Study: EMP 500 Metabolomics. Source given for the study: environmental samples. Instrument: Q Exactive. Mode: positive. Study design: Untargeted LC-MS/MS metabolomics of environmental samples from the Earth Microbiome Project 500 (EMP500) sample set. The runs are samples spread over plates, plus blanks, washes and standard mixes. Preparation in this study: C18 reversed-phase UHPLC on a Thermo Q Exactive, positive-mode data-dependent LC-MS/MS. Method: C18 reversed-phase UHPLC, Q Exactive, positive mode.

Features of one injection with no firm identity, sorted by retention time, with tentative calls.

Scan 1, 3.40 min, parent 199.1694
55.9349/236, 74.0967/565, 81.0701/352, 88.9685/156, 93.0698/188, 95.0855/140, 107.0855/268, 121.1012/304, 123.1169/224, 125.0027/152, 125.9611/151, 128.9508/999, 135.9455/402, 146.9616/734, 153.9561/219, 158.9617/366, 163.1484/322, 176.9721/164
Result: The ion is C12H23O2+. Much of the strong signal is not assigned to this ion.

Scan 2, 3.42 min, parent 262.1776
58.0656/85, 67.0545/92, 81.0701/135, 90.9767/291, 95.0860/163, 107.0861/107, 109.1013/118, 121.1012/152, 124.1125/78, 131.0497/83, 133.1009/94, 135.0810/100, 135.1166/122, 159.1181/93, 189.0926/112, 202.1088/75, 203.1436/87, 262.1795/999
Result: The ion is C14H25NNaO2+. This ion alone may not settle the call. Confidence 0.97.
Annotated peaks: m/z 262.1795 C14H25NNaO2+ precursor; m/z 203.1436 C14H19O+; m/z 135.1166 C10H15+; m/z 135.0810 C9H11O+; m/z 133.1009 C10H13+; m/z 124.1125 C8H14N+; m/z 121.1012 C9H13+; m/z 109.1013 C8H13+; m/z 107.0861 C8H11+; m/z 95.0860 C7H11+; m/z 81.0701 C6H9+; m/z 67.0545 C5H7+; m/z 58.0656 C3H8N+

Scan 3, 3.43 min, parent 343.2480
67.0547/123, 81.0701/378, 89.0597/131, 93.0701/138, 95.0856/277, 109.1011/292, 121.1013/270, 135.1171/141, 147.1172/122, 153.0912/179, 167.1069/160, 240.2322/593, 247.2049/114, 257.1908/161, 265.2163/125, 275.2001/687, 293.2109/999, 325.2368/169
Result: Ion C19H35O5+, likely [M+H]+ of C19H34O5; structure open. Confidence 0.89.
Annotated peaks: m/z 325.2368 C19H33O4+; m/z 293.2109 C18H29O3+; m/z 275.2001 C18H27O2+; m/z 265.2163 C17H29O2+; m/z 257.1908 C18H25O+; m/z 247.2049 C17H27O+; m/z 167.1069 C10H15O2+; m/z 153.0912 C9H13O2+; m/z 147.1172 C11H15+; m/z 135.1171 C10H15+; m/z 121.1013 C9H13+; m/z 109.1011 C8H13+; m/z 95.0856 C7H11+; m/z 93.0701 C7H9+; m/z 81.0701 C6H9+; m/z 67.0547 C5H7+
Chance of each structure for C19H34O5 [M+H]+: 13-Hydroxy-9-methoxy-10-oxo-11-octadecenoic acid, CCCCCC(O)C=CC(=O)C(CCCCCCCC(=O)O)OC: 0.09; none of these: 0.91

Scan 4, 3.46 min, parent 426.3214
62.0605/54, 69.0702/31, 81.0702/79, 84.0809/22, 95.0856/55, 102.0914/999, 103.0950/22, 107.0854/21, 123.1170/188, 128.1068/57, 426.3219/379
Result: Ion C24H44NO5+, likely [M+H]+ of C24H43NO5; structure open. Confidence 0.76.
Annotated peaks: m/z 426.3219 C24H44NO5+ precursor; m/z 128.1068 C7H14NO+; m/z 123.1170 C9H15+; m/z 102.0914 C5H12NO+; m/z 95.0856 C7H11+; m/z 81.0702 C6H9+; m/z 62.0605 C2H8NO+

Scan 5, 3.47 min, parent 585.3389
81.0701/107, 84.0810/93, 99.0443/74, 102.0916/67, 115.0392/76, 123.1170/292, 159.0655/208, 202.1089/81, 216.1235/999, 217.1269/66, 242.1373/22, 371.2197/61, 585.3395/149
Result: Tentative composition C29H49N2O10+. Confidence 0.58.
Annotated peaks: m/z 585.3395 C29H49N2O10+ precursor; m/z 371.2197 C18H31N2O6+; m/z 216.1235 C10H18NO4+; m/z 159.0655 C7H11O4+; m/z 123.1170 C9H15+; m/z 115.0392 C5H7O3+; m/z 102.0916 C5H12NO+; m/z 99.0443 C5H7O2+; m/z 84.0810 C5H10N+; m/z 81.0701 C6H9+

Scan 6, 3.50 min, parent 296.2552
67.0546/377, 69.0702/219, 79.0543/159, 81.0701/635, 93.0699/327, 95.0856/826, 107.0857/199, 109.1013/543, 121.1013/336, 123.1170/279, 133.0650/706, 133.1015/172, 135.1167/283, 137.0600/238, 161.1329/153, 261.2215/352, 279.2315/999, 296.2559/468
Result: By mass alone: 95.0856 C7H11+, 93.0699 C7H9+, 81.0701 C6H9+, 79.0543 C6H7+, 69.0702 C5H9+, 67.0546 C5H7+. No confident formula. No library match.

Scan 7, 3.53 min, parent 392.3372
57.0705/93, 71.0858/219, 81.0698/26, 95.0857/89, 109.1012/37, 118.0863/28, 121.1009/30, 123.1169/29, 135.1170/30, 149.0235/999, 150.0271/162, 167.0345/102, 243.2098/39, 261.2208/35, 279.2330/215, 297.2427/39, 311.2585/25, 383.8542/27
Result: By mass alone: 95.0857 C7H11+, 71.0858 C5H11+, 57.0705 C4H9+. No confident formula. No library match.

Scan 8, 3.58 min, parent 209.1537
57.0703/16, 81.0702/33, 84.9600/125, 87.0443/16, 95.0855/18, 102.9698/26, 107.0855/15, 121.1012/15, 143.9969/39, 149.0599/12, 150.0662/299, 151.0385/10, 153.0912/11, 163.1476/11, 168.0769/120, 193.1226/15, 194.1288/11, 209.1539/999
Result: The ion is C13H21O2+. A better scan would help confirm this.

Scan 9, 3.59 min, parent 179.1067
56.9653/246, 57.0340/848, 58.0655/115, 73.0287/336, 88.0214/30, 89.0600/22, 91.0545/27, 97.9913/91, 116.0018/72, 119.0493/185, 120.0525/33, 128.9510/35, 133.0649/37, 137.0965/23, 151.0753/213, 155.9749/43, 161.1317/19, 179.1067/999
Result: Ion C11H15O2+, likely [M+H]+ of C11H14O2; structure open. Confidence 0.85.
Annotated peaks: m/z 179.1067 C11H15O2+ precursor; m/z 151.0753 C9H11O2+; m/z 133.0649 C9H9O+; m/z 119.0493 C8H7O+; m/z 73.0287 C3H5O2+; m/z 57.0340 C3H5O+
Chance of each structure for C11H14O2 [M+H]+: 1-(4-ethoxyphenyl)propan-1-one, CCOc1ccc(C(=O)CC)cc1: 0.10; none of these: 0.90

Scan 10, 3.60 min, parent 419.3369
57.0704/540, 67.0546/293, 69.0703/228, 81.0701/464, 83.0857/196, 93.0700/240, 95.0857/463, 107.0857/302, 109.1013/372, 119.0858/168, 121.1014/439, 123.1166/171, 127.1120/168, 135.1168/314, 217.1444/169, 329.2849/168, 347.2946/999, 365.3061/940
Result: Tentative composition C23H47O6+. This ion alone may not settle the call. Confidence 0.69.
Annotated peaks: m/z 365.3061 C23H41O3+; m/z 347.2946 C23H39O2+; m/z 329.2849 C23H37O+; m/z 217.1444 C11H21O4+; m/z 135.1168 C10H15+; m/z 127.1120 C8H15O+; m/z 123.1166 C9H15+; m/z 121.1014 C9H13+; m/z 119.0858 C9H11+; m/z 109.1013 C8H13+; m/z 107.0857 C8H11+; m/z 95.0857 C7H11+; m/z 93.0700 C7H9+; m/z 83.0857 C6H11+; m/z 81.0701 C6H9+; m/z 69.0703 C5H9+; m/z 67.0546 C5H7+; m/z 57.0704 C4H9+

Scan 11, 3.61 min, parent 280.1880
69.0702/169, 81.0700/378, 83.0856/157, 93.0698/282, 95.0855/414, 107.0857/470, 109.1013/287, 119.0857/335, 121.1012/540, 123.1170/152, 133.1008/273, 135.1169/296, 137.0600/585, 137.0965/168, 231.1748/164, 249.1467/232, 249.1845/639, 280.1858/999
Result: Neutral losses: CH5N to 249.1467. By mass alone: 123.1170 C9H15+, 109.1013 C8H13+, 95.0855 C7H11+, 83.0856 C6H11+, 81.0700 C6H9+, 69.0702 C5H9+. No confident formula. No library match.

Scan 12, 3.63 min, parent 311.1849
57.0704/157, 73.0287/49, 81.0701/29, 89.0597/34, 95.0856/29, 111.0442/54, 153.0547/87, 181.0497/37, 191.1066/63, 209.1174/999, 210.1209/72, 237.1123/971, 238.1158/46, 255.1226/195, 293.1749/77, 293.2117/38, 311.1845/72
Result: Ion C17H27O5+, likely [M+H]+ of C17H26O5; structure open. Confidence 0.88.
Annotated peaks: m/z 311.1845 C17H27O5+ precursor; m/z 293.1749 C17H25O4+; m/z 255.1226 C13H19O5+; m/z 237.1123 C13H17O4+; m/z 209.1174 C12H17O3+; m/z 191.1066 C12H15O2+; m/z 153.0547 C8H9O3+; m/z 111.0442 C6H7O2+; m/z 73.0287 C3H5O2+; m/z 57.0704 C4H9+

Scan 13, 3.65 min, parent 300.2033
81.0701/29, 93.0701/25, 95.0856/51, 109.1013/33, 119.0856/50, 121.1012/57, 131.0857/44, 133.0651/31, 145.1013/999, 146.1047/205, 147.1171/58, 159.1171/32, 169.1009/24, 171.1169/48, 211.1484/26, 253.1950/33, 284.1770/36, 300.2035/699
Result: Tentative composition C13H26N5O3+. This spectrum alone may not be enough to confirm it. Confidence 0.68.
Annotated peaks: m/z 300.2035 C13H26N5O3+ precursor; m/z 131.0857 C10H11+; m/z 121.1012 C9H13+; m/z 119.0856 C9H11+; m/z 95.0856 C7H11+

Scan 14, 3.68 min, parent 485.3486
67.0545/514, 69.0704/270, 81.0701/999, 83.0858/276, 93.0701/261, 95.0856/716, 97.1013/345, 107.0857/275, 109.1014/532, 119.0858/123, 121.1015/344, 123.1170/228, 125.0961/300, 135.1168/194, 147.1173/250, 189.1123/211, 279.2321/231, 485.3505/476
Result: Candidate ion formulas, none certain: C27H49O7+ 0.61. The first would be C27H48O7 as [M+H]+. Under C27H49O7+: main product ions: 279.2321 C18H31O2+, 189.1123 C9H17O4+, 147.1173 C11H15+, 135.1168 C10H15+, 125.0961 C8H13O+, 123.1170 C9H15+, 121.1015 C9H13+, 119.0858 C9H11+, 109.1014 C8H13+, 107.0857 C8H11+, 97.1013 C7H13+, 95.0856 C7H11+, 93.0701 C7H9+, 83.0858 C6H11+, 81.0701 C6H9+, 69.0704 C5H9+, 67.0545 C5H7+. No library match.

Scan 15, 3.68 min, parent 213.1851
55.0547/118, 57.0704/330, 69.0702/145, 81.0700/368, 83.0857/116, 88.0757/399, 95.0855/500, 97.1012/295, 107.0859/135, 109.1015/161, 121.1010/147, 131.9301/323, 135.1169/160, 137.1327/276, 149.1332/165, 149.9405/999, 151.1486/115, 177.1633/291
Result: Ion C13H25O2+, likely [M+H]+ of C13H24O2; structure open. Confidence 0.84.
Annotated peaks: m/z 177.1633 C13H21+; m/z 151.1486 C11H19+; m/z 149.1332 C11H17+; m/z 137.1327 C10H17+; m/z 135.1169 C10H15+; m/z 109.1015 C8H13+; m/z 107.0859 C8H11+; m/z 97.1012 C7H13+; m/z 95.0855 C7H11+; m/z 83.0857 C6H11+; m/z 81.0700 C6H9+; m/z 69.0702 C5H9+; m/z 57.0704 C4H9+; m/z 55.0547 C4H7+

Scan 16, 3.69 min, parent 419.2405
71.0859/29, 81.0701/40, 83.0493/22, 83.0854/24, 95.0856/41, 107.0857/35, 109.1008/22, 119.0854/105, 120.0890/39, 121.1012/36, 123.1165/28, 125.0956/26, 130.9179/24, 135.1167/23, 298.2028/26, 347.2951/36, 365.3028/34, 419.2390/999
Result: Ion C22H36NaO6+, likely [M+Na]+ of C22H36O6; structure open. A better scan would help confirm this. Confidence 0.92.
Annotated peaks: m/z 419.2390 C22H36NaO6+ precursor; m/z 135.1167 C10H15+; m/z 125.0956 C8H13O+; m/z 123.1165 C9H15+; m/z 121.1012 C9H13+; m/z 119.0854 C9H11+; m/z 109.1008 C8H13+; m/z 107.0857 C8H11+; m/z 95.0856 C7H11+; m/z 83.0854 C6H11+; m/z 83.0493 C5H7O+; m/z 81.0701 C6H9+; m/z 71.0859 C5H11+

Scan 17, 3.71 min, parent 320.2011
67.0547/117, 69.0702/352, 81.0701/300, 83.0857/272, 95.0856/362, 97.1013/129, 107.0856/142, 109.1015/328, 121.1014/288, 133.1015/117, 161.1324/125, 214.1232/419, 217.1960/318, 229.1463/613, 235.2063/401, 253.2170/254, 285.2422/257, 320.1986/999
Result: By mass alone: 161.1324 C12H17+, 133.1015 C10H13+, 121.1014 C9H13+, 109.1015 C8H13+, 107.0856 C8H11+, 97.1013 C7H13+, 95.0856 C7H11+, 83.0857 C6H11+, 81.0701 C6H9+, 69.0702 C5H9+, 67.0547 C5H7+. No confident formula. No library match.

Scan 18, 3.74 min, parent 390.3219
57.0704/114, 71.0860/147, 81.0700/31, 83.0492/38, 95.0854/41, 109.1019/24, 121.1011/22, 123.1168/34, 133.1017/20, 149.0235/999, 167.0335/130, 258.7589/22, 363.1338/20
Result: Ion C21H44NO5+, likely [M+NH4]+ of C21H40O5; structure open.

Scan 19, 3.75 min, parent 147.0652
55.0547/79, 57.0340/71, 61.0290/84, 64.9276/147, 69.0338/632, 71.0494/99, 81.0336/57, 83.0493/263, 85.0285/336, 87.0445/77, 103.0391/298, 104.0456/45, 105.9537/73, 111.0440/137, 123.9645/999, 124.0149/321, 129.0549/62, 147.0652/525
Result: The ion is C6H11O4+. Confidence 1.00.
Annotated peaks: m/z 147.0652 C6H11O4+ precursor; m/z 129.0549 C6H9O3+; m/z 111.0440 C6H7O2+; m/z 103.0391 C4H7O3+; m/z 87.0445 C4H7O2+; m/z 85.0285 C4H5O2+; m/z 83.0493 C5H7O+; m/z 81.0336 C5H5O+; m/z 71.0494 C4H7O+; m/z 69.0338 C4H5O+; m/z 61.0290 C2H5O2+; m/z 57.0340 C3H5O+; m/z 55.0547 C4H7+
Chance of each structure: Isosorbide, OC1COC2C(O)COC12 as [M+H]+: 0.21; 1,5-anhydro-glucitol, OCC1OCC(O)C(O)C1O as [M+H-H2O]+: 0.08; Arabino-2-deoxyhexose, OCC1OC(O)CC(O)C1O as [M+H-H2O]+: 0.07; 2-[(1R)-1,2-dihydroxyethyl]oxolane-3,4-diol, OCC(O)C1OCC(O)C1O as [M+H-H2O]+: 0.05; 5-[(1R)-1,2-dihydroxyethyl]oxolane-2,4-diol, OCC(O)C1OC(O)CC1O as [M+H-H2O]+: 0.03; none of these: 0.56

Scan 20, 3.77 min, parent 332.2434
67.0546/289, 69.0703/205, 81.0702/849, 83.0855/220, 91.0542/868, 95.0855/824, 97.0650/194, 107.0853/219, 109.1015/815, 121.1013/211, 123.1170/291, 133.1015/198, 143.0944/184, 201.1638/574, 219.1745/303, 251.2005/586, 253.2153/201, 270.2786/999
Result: Ion C17H34NO5+, likely [M+NH4]+ of C17H30O5; structure open. A better scan would help confirm this. Confidence 0.90.
Annotated peaks: m/z 253.2153 C16H29O2+; m/z 251.2005 C16H27O2+; m/z 219.1745 C15H23O+; m/z 201.1638 C15H21+; m/z 133.1015 C10H13+; m/z 123.1170 C9H15+; m/z 121.1013 C9H13+; m/z 109.1015 C8H13+; m/z 107.0853 C8H11+; m/z 97.0650 C6H9O+; m/z 95.0855 C7H11+; m/z 91.0542 C7H7+; m/z 83.0855 C6H11+; m/z 81.0702 C6H9+; m/z 69.0703 C5H9+; m/z 67.0546 C5H7+

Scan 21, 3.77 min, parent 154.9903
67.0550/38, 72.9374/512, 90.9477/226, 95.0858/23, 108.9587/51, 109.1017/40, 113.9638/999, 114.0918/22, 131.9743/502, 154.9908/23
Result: Reads as inorganic or metal-containing ion. Confidence 0.80.

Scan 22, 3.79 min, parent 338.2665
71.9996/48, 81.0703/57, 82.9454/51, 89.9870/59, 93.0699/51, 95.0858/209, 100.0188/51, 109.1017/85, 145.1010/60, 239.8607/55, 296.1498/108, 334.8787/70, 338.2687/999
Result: Tentative composition C18H37NNaO3+. This ion alone may not settle the call. Confidence 0.85.
Annotated peaks: m/z 338.2687 C18H37NNaO3+ precursor; m/z 145.1010 C11H13+; m/z 109.1017 C8H13+; m/z 95.0858 C7H11+; m/z 93.0699 C7H9+; m/z 81.0703 C6H9+

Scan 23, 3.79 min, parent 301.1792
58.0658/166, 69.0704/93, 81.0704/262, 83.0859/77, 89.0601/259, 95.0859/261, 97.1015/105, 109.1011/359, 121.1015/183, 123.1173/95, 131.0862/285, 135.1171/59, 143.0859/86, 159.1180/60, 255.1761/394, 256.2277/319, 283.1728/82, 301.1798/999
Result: Ion C19H25O3+, likely [M+H]+ of C19H24O3; structure open. Confidence 0.78.
Annotated peaks: m/z 301.1798 C19H25O3+ precursor; m/z 159.1180 C12H15+; m/z 143.0859 C11H11+; m/z 135.1171 C10H15+; m/z 131.0862 C10H11+; m/z 123.1173 C9H15+; m/z 121.1015 C9H13+; m/z 109.1011 C8H13+; m/z 97.1015 C7H13+; m/z 95.0859 C7H11+; m/z 83.0859 C6H11+; m/z 81.0704 C6H9+; m/z 69.0704 C5H9+
Chance of each structure for C19H24O3 [M+H]+: Angustanoic acid G, CC(=O)c1ccc2c(c1)CCC1C(C)(C(=O)O)CCCC21C: 0.38; none of these: 0.62

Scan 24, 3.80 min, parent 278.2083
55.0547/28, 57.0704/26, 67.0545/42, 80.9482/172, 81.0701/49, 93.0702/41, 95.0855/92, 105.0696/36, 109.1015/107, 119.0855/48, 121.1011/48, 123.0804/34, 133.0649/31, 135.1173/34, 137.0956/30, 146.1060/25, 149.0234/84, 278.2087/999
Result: Tentative composition C15H29NNaO2+. This ion alone may not settle the call. Confidence 0.52.
Annotated peaks: m/z 278.2087 C15H29NNaO2+ precursor; m/z 137.0956 C9H13O+; m/z 135.1173 C10H15+; m/z 123.0804 C8H11O+; m/z 121.1011 C9H13+; m/z 119.0855 C9H11+; m/z 109.1015 C8H13+; m/z 105.0696 C8H9+; m/z 95.0855 C7H11+; m/z 93.0702 C7H9+; m/z 81.0701 C6H9+; m/z 67.0545 C5H7+; m/z 57.0704 C4H9+; m/z 55.0547 C4H7+

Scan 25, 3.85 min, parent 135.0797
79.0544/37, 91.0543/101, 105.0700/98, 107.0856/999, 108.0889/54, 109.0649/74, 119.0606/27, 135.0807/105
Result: Ion C9H11O+, likely [M+H]+ of C9H10O; structure open. Class: Benzene and substituted derivatives. Confidence 0.88.
Annotated peaks: m/z 135.0807 C9H11O+ precursor; m/z 109.0649 C7H9O+; m/z 107.0856 C8H11+; m/z 105.0700 C8H9+; m/z 91.0543 C7H7+
Chance of each structure for C9H10O [M+H]+: 3,4-Dimethylbenzaldehyde, Cc1ccc(C=O)cc1C: 0.15; 2,4-Dimethylbenzaldehyde, Cc1ccc(C=O)c(C)c1: 0.07; 3,5-Dimethylbenzaldehyde, Cc1cc(C)cc(C=O)c1: 0.04; none of these: 0.74
